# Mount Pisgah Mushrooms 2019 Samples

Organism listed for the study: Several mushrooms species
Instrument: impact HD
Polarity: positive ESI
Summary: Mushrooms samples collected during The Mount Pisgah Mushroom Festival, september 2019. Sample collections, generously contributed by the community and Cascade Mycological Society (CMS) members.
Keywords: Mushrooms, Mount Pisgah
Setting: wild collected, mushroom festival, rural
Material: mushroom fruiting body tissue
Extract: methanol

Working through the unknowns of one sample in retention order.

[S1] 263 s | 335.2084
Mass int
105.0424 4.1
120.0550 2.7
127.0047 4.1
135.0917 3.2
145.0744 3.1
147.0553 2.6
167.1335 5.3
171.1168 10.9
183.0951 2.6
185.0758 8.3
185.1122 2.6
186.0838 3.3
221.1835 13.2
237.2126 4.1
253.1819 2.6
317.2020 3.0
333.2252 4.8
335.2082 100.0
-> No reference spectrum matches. No confident formula. Fragments with one fitting formula: 171.1168 C13H15+, 135.0917 C8H11N2+, 120.0550 C6H6N3+.

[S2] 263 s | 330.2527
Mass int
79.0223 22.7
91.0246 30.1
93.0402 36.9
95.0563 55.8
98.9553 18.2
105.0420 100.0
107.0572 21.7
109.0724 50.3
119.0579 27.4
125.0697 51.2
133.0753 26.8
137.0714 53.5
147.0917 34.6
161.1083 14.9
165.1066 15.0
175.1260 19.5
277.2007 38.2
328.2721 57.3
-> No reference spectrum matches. No confident formula. Fragments with one fitting formula: 147.0917 C9H11N2+, 137.0714 C7H9N2O+, 133.0753 C8H9N2+.

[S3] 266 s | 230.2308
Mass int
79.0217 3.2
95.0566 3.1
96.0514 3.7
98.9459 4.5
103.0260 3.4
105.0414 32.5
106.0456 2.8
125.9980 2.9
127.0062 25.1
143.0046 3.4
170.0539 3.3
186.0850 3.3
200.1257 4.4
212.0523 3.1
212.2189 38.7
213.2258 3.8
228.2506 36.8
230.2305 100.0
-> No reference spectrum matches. No confident formula. Neutral losses: H2O to 212.2189.
